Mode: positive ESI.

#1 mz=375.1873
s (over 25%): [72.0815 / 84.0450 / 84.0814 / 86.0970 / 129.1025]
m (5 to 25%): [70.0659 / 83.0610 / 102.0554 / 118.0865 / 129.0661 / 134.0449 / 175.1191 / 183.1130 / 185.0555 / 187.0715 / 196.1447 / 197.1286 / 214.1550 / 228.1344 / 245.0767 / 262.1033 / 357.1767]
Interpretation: Tentatively Ile-Asp-Gln, CCC(C)C(N)C(=O)NC(CC(=O)O)C(=O)NC(CCC(N)=O)C(=O)O or a related isomer (C15H26N4O7, [M+H]+). (p = 0.50). Eluted at 2.7 min.
Fragment ions: 70.0659 = C4H8N+; 72.0815 = C4H10N+; 83.0610 = C4H7N2+; 84.0450 = C4H6NO+; 84.0814 = C5H10N+; 86.0970 = C5H12N+; 102.0554 = C4H8NO2+; 118.0865 = C5H12NO2+; 129.0661 = C5H9N2O2+; 129.1025 = C6H13N2O+; 134.0449 = C4H8NO4+; 175.1191 = C6H15N4O2+; 183.1130 = C9H15N2O2+; 185.0555 = C7H9N2O4+; 187.0715 = C7H11N2O4+; 196.1447 = C10H18N3O+; 197.1286 = C10H17N2O2+; 214.1550 = C10H20N3O2+; 228.1344 = C10H18N3O3+; 245.0767 = C9H13N2O6+; 262.1033 = C9H16N3O6+; 357.1767 = C15H25N4O6+

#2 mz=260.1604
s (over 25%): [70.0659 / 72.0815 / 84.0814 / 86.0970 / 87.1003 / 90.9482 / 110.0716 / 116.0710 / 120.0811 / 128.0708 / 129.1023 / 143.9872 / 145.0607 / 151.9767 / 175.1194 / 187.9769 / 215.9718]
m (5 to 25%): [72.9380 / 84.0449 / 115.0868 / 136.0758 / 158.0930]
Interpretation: Ion formula probably C11H22N3O4+. Likely class: Carboxylic acids and derivatives. (p = 0.73). Eluted at 2.4 min.
Fragment ions: 70.0659 = C4H8N+; 72.0815 = C4H10N+; 84.0449 = C4H6NO+; 84.0814 = C5H10N+; 86.0970 = C5H12N+; 110.0716 = C5H8N3+; 115.0868 = C5H11N2O+; 116.0710 = C5H10NO2+; 120.0811 = C8H10N+; 128.0708 = C6H10NO2+; 129.1023 = C6H13N2O+; 136.0758 = C8H10NO+; 145.0607 = C5H9N2O3+; 158.0930 = C6H12N3O2+

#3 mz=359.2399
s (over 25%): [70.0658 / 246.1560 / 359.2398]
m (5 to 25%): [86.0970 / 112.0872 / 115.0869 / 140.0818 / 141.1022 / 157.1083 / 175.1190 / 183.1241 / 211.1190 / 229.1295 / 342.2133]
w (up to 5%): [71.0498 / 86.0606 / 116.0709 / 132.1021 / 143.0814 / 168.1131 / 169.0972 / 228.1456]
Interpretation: Tentatively Arg-Ala-Ile, CCC(C)C(NC(=O)C(C)NC(=O)C(N)CCCN=C(N)N)C(=O)O or a related isomer (C15H30N6O4, [M+H]+). Likely class: Polypeptides. (p = 0.51). Eluted at 2.5 min.
Fragment ions: 70.0658 = C4H8N+; 71.0498 = C4H7O+; 86.0606 = C4H8NO+; 86.0970 = C5H12N+; 112.0872 = C5H10N3+; 115.0869 = C5H11N2O+; 116.0709 = C5H10NO2+; 132.1021 = C6H14NO2+; 140.0818 = C6H10N3O+; 141.1022 = C7H13N2O+; 143.0814 = C6H11N2O2+; 157.1083 = C6H13N4O+; 168.1131 = C8H14N3O+; 169.0972 = C8H13N2O2+; 175.1190 = C6H15N4O2+; 183.1241 = C8H15N4O+; 211.1190 = C9H15N4O2+; 228.1456 = C9H18N5O2+; 229.1295 = C9H17N4O3+; 246.1560 = C9H20N5O3+; 342.2133 = C15H28N5O4+; 359.2398 = C15H31N6O4+ (precursor)
Possible structures for C15H30N6O4 [M+H]+ (probability): 0.27 Arg-Ala-Ile, CCC(C)C(NC(=O)C(C)NC(=O)C(N)CCCN=C(N)N)C(=O)O; 0.04 Arg-Ala-Leu, CC(C)CC(NC(=O)C(C)NC(=O)C(N)CCCN=C(N)N)C(=O)O; 0.69 something else

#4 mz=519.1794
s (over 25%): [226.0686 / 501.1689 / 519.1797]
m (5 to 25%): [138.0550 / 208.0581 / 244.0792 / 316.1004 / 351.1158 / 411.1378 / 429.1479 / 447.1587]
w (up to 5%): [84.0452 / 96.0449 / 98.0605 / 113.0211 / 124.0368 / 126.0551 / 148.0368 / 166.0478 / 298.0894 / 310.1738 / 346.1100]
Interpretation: Likely (NAG)(NAM)-None, CC(=O)NC1C(OC2C(CO)OC(O)C(NC(C)=O)C2OC(C)C(=O)O)OC(CO)C(O)C1O (C19H32N2O13, [M+Na]+). Likely class: Organooxygen compounds. (p = 0.73). Eluted at 2.5 min.
Fragment ions: 84.0452 = C4H6NO+; 96.0449 = C5H6NO+; 98.0605 = C5H8NO+; 113.0211 = C3H6NaO3+; 124.0368 = C4H7NNaO2+; 126.0551 = C6H8NO2+; 138.0550 = C7H8NO2+; 148.0368 = C6H7NNaO2+; 166.0478 = C6H9NNaO3+; 208.0581 = C8H11NNaO4+; 226.0686 = C8H13NNaO5+; 244.0792 = C8H15NNaO6+; 298.0894 = C11H17NNaO7+; 316.1004 = C11H19NNaO8+; 351.1158 = C14H20N2NaO7+; 411.1378 = C16H24N2NaO9+; 429.1479 = C16H26N2NaO10+; 447.1587 = C16H28N2NaO11+; 501.1689 = C19H30N2NaO12+; 519.1797 = C19H32N2NaO13+ (precursor)
Possible structures for C19H32N2O13 [M+Na]+ (probability): 0.73 (NAG)(NAM)-None, CC(=O)NC1C(OC2C(CO)OC(O)C(NC(C)=O)C2OC(C)C(=O)O)OC(CO)C(O)C1O; 0.10 CC(=O)NC(C=O)C(OC(C)C(=O)O)C(OC1OC(CO)C(O)C(O)C1NC(C)=O)C(O)CO; 0.03 beta-MurNAc-(1->4)-GlcpNAc, CC(=O)NC1C(O)OC(CO)C(OC2OC(CO)C(O)C(OC(C)C(=O)O)C2NC(C)=O)C1O; 0.14 something else

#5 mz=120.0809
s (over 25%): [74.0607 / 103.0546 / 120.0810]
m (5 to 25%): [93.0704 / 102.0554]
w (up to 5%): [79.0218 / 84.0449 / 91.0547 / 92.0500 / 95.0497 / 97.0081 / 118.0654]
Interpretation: The ion is C8H10N+. Eluted at 2.6 min.

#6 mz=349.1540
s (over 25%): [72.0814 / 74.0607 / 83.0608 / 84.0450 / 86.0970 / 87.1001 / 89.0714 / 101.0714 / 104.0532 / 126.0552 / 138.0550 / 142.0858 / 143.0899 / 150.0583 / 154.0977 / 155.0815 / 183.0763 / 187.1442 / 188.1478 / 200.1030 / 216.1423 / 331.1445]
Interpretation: Tentatively Gln-Ala-Met, CSCCC(NC(=O)C(C)NC(=O)C(N)CCC(N)=O)C(=O)O or a related isomer (C13H24N4O5S, [M+H]+). (p = 0.51). Eluted at 2.6 min.
Fragment ions: 72.0814 = C4H10N+; 74.0607 = C3H8NO+; 83.0608 = C4H7N2+; 84.0450 = C4H6NO+; 86.0970 = C5H12N+; 89.0714 = C3H9N2O+; 101.0714 = C4H9N2O+; 104.0532 = C4H10NS+; 126.0552 = C6H8NO2+; 138.0550 = C7H8NO2+; 142.0858 = C7H12NO2+; 143.0899 = C8H15S+; 150.0583 = C5H12NO2S+; 154.0977 = C7H12N3O+; 155.0815 = C7H11N2O2+; 183.0763 = C8H11N2O3+; 187.1442 = C9H19N2O2+; 188.1478 = C10H22NS+; 200.1030 = C8H14N3O3+; 216.1423 = C11H22NOS+; 331.1445 = C13H23N4O4S+
Possible structures for C13H24N4O5S [M+H]+ (probability): 0.39 Gln-Ala-Met, CSCCC(NC(=O)C(C)NC(=O)C(N)CCC(N)=O)C(=O)O; 0.09 Ala-Gln-Met, CSCCC(NC(=O)C(CCC(N)=O)NC(=O)C(C)N)C(=O)O; 0.52 something else

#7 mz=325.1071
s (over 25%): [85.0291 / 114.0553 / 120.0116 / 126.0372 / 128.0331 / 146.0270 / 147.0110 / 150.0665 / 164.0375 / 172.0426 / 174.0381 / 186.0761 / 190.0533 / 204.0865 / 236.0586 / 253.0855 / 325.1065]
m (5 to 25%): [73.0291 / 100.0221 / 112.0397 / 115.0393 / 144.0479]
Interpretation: Small ions: 115.0393 C5H7O3+, 114.0553 C5H8NO2+, 112.0397 C5H6NO2+, 85.0291 C4H5O2+, 73.0291 C3H5O2+. Ranked ion formulas (unconfirmed): C11H21N2O7S+ (score 0.23, explains 91%). Eluted at 2.7 min.

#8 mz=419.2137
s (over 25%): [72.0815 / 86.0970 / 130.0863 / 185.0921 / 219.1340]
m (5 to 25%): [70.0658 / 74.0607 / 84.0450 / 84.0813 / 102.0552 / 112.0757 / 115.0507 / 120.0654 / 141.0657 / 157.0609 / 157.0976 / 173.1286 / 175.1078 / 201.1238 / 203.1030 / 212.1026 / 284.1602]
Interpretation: Ion formula probably C17H31N4O8+. (p = 0.63). Eluted at 2.5 min.
Fragment ions: 70.0658 = C4H8N+; 72.0815 = C4H10N+; 74.0607 = C3H8NO+; 84.0450 = C4H6NO+; 84.0813 = C5H10N+; 86.0970 = C5H12N+; 102.0552 = C4H8NO2+; 112.0757 = C6H10NO+; 115.0507 = C4H7N2O2+; 120.0654 = C4H10NO3+; 130.0863 = C6H12NO2+; 141.0657 = C6H9N2O2+; 157.0609 = C6H9N2O3+; 157.0976 = C7H13N2O2+; 173.1286 = C8H17N2O2+; 175.1078 = C7H15N2O3+; 185.0921 = C8H13N2O3+; 201.1238 = C9H17N2O3+; 203.1030 = C8H15N2O4+; 212.1026 = C9H14N3O3+; 219.1340 = C9H19N2O4+; 284.1602 = C13H22N3O4+

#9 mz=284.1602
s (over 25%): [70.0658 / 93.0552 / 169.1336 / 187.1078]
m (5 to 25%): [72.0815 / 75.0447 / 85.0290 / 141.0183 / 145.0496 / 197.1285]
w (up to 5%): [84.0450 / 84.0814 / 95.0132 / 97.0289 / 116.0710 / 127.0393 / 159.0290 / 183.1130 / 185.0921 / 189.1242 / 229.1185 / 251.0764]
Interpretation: Ion C13H22N3O4+, likely [M+H]+ of C13H21N3O4; structure open. (p = 0.88). Eluted at 2.1 min.
Fragment ions: 70.0658 = C4H8N+; 72.0815 = C4H10N+; 75.0447 = C3H7O2+; 85.0290 = C4H5O2+; 93.0552 = C3H9O3+; 127.0393 = C6H7O3+; 141.0183 = C6H5O4+; 145.0496 = C6H9O4+; 169.1336 = C9H17N2O+; 187.1078 = C8H15N2O3+; 197.1285 = C10H17N2O2+

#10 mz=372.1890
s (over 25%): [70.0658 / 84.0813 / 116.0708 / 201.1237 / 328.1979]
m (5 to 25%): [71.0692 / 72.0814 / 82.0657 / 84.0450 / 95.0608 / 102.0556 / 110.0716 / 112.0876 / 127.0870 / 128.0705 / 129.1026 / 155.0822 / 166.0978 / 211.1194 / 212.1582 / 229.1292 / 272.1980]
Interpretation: Small ions: 166.0978 C8H12N3O+, 155.0822 C7H11N2O2+, 129.1026 C6H13N2O+, 128.0705 C6H10NO2+, 127.0870 C6H11N2O+, 116.0708 C5H10NO2+, 110.0716 C5H8N3+, 102.0556 C4H8NO2+, 95.0608 C5H7N2+, 84.0813 C5H10N+, 84.0450 C4H6NO+, 82.0657 C5H8N+, 72.0814 C4H10N+, 70.0658 C4H8N+. Ranked ion formulas (unconfirmed): C15H26N5O6+ (score 0.33, explains 93%); C18H27N3NaO4+ (score 0.09, explains 82%). Eluted at 2.4 min.

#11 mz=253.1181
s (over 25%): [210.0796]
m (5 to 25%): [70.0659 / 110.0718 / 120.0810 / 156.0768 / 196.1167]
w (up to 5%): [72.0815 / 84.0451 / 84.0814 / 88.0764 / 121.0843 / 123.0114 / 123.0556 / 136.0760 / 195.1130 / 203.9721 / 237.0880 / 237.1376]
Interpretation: Ion formula probably C12H17N2O4+. The call may need more than this one scan. Some main peaks are unassigned, so the spectrum may be mixed. Eluted at 2.4 min.

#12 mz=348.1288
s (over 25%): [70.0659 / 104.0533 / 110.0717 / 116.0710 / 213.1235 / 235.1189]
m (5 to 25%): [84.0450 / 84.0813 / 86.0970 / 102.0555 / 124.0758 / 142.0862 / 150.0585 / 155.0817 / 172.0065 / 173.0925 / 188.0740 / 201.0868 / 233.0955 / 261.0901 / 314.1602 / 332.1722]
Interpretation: Ion formula probably C14H22NO9+. This ion alone may not settle the call. Eluted at 2.9 min.

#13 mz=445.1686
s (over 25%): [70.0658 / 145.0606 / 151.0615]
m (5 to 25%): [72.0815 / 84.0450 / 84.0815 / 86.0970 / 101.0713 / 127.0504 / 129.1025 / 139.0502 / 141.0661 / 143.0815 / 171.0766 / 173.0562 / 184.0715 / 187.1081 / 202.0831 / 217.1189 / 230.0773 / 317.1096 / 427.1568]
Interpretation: Small ions: 173.0562 C6H9N2O4+, 171.0766 C7H11N2O3+, 151.0615 C6H7N4O+, 145.0606 C5H9N2O3+, 143.0815 C6H11N2O2+, 141.0661 C6H9N2O2+, 139.0502 C6H7N2O2+, 129.1025 C6H13N2O+, 127.0504 C5H7N2O2+, 101.0713 C4H9N2O+, 86.0970 C5H12N+, 84.0815 C5H10N+, 84.0450 C4H6NO+, 72.0815 C4H10N+, 70.0658 C4H8N+. Eluted at 2.4 min.

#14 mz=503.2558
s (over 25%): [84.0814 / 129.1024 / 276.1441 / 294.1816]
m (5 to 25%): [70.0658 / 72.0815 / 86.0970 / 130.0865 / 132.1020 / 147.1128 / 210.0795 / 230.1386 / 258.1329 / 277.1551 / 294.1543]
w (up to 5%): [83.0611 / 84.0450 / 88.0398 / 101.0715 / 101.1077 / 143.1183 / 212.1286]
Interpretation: Small ions: 147.1128 C6H15N2O2+, 132.1020 C6H14NO2+, 130.0865 C6H12NO2+, 129.1024 C6H13N2O+, 86.0970 C5H12N+, 84.0814 C5H10N+, 72.0815 C4H10N+, 70.0658 C4H8N+. Ranked ion formulas (unconfirmed): C18H39N4O12+ (score 0.18, explains 100%). Eluted at 2.1 min.

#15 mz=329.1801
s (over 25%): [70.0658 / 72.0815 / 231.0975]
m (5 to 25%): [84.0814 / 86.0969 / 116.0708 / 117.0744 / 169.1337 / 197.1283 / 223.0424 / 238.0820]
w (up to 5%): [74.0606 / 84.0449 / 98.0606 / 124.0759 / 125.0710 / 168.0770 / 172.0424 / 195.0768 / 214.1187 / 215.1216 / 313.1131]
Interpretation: Small ions: 169.1337 C9H17N2O+, 116.0708 C5H10NO2+, 86.0969 C5H12N+, 84.0814 C5H10N+, 72.0815 C4H10N+, 70.0658 C4H8N+. Eluted at 2.6 min.

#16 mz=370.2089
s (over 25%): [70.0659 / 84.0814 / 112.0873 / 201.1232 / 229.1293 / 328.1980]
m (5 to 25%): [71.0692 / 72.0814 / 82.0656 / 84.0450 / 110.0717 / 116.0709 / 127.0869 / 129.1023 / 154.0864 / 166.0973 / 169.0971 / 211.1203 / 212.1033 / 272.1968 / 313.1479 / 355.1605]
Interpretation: Ion formula probably C16H28N5O5+. The call may need more than this one scan. (p = 0.71). Eluted at 2.3 min.
Fragment ions: 70.0659 = C4H8N+; 72.0814 = C4H10N+; 82.0656 = C5H8N+; 84.0450 = C4H6NO+; 84.0814 = C5H10N+; 110.0717 = C5H8N3+; 112.0873 = C5H10N3+; 116.0709 = C5H10NO2+; 127.0869 = C6H11N2O+; 129.1023 = C6H13N2O+; 154.0864 = C8H12NO2+; 166.0973 = C8H12N3O+; 169.0971 = C8H13N2O2+; 201.1232 = C9H17N2O3+; 212.1033 = C9H14N3O3+; 229.1293 = C9H17N4O3+; 272.1968 = C13H26N3O3+; 328.1980 = C14H26N5O4+

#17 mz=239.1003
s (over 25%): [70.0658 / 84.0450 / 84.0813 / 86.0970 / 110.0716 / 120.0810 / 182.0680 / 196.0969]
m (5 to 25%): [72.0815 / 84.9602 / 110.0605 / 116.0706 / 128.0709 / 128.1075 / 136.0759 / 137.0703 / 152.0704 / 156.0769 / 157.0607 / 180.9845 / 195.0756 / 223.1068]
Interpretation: Small ions: 157.0607 C6H9N2O3+, 128.1075 C7H14NO+, 128.0709 C6H10NO2+, 116.0706 C5H10NO2+, 110.0716 C5H8N3+, 110.0605 C6H8NO+, 86.0970 C5H12N+, 84.0813 C5H10N+, 84.0450 C4H6NO+, 70.0658 C4H8N+. Eluted at 2.3 min.

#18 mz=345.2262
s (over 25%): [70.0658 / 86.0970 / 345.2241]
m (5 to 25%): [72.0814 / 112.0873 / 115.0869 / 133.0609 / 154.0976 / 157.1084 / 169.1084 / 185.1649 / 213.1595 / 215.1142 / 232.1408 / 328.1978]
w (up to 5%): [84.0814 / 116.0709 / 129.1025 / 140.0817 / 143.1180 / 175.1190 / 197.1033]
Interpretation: Ion C14H29N6O4+, likely [M+H]+ of C14H28N6O4; structure open. (p = 0.71). Eluted at 2.8 min.
Fragment ions: 70.0658 = C4H8N+; 72.0814 = C4H10N+; 84.0814 = C5H10N+; 86.0970 = C5H12N+; 112.0873 = C5H10N3+; 115.0869 = C5H11N2O+; 116.0709 = C5H10NO2+; 129.1025 = C6H13N2O+; 133.0609 = C4H9N2O3+; 140.0817 = C6H10N3O+; 143.1180 = C7H15N2O+; 154.0976 = C7H12N3O+; 157.1084 = C6H13N4O+; 169.1084 = C7H13N4O+; 175.1190 = C6H15N4O2+; 185.1649 = C10H21N2O+; 197.1033 = C8H13N4O2+; 213.1595 = C11H21N2O2+; 215.1142 = C8H15N4O3+; 232.1408 = C8H18N5O3+; 328.1978 = C14H26N5O4+; 345.2241 = C14H29N6O4+ (precursor)

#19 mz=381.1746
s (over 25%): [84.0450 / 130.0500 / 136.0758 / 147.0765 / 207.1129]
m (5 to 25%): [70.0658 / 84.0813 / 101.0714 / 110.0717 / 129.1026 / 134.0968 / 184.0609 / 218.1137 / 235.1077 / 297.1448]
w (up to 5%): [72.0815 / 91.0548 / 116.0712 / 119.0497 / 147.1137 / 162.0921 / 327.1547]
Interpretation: Tentatively Tyr-Ala-Gln, CC(NC(=O)C(N)Cc1ccc(O)cc1)C(=O)NC(CCC(N)=O)C(=O)O or a related isomer (C17H24N4O6, [M+H]+). (p = 0.59). Eluted at 2.1 min.
Fragment ions: 70.0658 = C4H8N+; 72.0815 = C4H10N+; 84.0450 = C4H6NO+; 84.0813 = C5H10N+; 91.0548 = C7H7+; 101.0714 = C4H9N2O+; 110.0717 = C5H8N3+; 116.0712 = C5H10NO2+; 119.0497 = C8H7O+; 129.1026 = C6H13N2O+; 130.0500 = C5H8NO3+; 134.0968 = C9H12N+; 136.0758 = C8H10NO+; 147.0765 = C5H11N2O3+; 147.1137 = C6H15N2O2+; 162.0921 = C10H12NO+; 184.0609 = C8H10NO4+; 207.1129 = C11H15N2O2+; 218.1137 = C8H16N3O4+; 235.1077 = C12H15N2O3+; 297.1448 = C14H21N2O5+; 327.1547 = C15H23N2O6+
Possible structures for C17H24N4O6 [M+H]+ (probability): 0.59 Tyr-Ala-Gln, CC(NC(=O)C(N)Cc1ccc(O)cc1)C(=O)NC(CCC(N)=O)C(=O)O; 0.41 something else

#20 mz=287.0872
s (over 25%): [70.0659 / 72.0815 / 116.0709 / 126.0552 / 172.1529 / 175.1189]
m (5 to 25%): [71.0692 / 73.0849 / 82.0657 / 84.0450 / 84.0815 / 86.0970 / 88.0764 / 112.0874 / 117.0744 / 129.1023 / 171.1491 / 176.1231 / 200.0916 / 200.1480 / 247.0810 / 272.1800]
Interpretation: The ion is C11H15N2O7+. Likely class: Carboxylic acids and derivatives. This scan alone may not settle the call. (p = 0.93). Eluted at 2.7 min.
Fragment ions: 70.0659 = C4H8N+; 72.0815 = C4H10N+; 82.0657 = C5H8N+; 84.0450 = C4H6NO+; 84.0815 = C5H10N+; 86.0970 = C5H12N+; 88.0764 = C4H10NO+; 116.0709 = C5H10NO2+; 126.0552 = C6H8NO2+; 200.0916 = C9H14NO4+; 247.0810 = C10H15O7+

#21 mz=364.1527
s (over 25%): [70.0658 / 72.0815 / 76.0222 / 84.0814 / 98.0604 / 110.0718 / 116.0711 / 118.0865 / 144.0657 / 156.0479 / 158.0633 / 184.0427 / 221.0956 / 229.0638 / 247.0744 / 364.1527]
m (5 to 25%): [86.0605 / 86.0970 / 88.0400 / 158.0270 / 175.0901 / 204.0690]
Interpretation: Tentatively Acv tripeptide, CC(C)C(NC(=O)C(CS)NC(=O)CCCC(N)C(=O)O)C(=O)O or a related isomer (C14H25N3O6S, [M+H]+). Likely class: Carboxylic acids and derivatives. (p = 0.52). Eluted at 2.8 min.
Fragment ions: 70.0658 = C4H8N+; 72.0815 = C4H10N+; 76.0222 = C2H6NS+; 84.0814 = C5H10N+; 86.0605 = C4H8NO+; 86.0970 = C5H12N+; 88.0400 = C3H6NO2+; 98.0604 = C5H8NO+; 110.0718 = C5H8N3+; 116.0711 = C5H10NO2+; 118.0865 = C5H12NO2+; 144.0657 = C6H10NO3+; 156.0479 = C7H10NOS+; 158.0270 = C6H8NO2S+; 158.0633 = C7H12NOS+; 175.0901 = C7H15N2OS+; 184.0427 = C8H10NO2S+; 204.0690 = C8H14NO3S+; 221.0956 = C8H17N2O3S+; 229.0638 = C9H13N2O3S+; 247.0744 = C9H15N2O4S+; 364.1527 = C14H26N3O6S+ (precursor)
Possible structures for C14H25N3O6S [M+H]+ (probability): 0.37 Acv tripeptide, CC(C)C(NC(=O)C(CS)NC(=O)CCCC(N)C(=O)O)C(=O)O; 0.63 something else

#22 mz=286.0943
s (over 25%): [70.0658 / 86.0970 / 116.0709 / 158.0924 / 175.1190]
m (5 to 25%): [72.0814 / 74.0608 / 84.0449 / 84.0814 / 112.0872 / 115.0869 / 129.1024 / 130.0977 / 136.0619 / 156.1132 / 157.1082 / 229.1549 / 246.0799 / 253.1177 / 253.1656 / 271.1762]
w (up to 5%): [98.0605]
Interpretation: Small ions: 158.0924 C6H12N3O2+, 156.1132 C7H14N3O+, 136.0619 C5H6N5+, 130.0977 C5H12N3O+, 129.1024 C6H13N2O+, 116.0709 C5H10NO2+, 115.0869 C5H11N2O+, 112.0872 C5H10N3+, 86.0970 C5H12N+, 84.0814 C5H10N+, 84.0449 C4H6NO+, 72.0814 C4H10N+, 70.0658 C4H8N+. Eluted at 2.4 min.

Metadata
Organism: Streptomyces clavuligerus
Instrument: Q Exactive
Sample: extract: methanol; genotype: nocE overexpression
Data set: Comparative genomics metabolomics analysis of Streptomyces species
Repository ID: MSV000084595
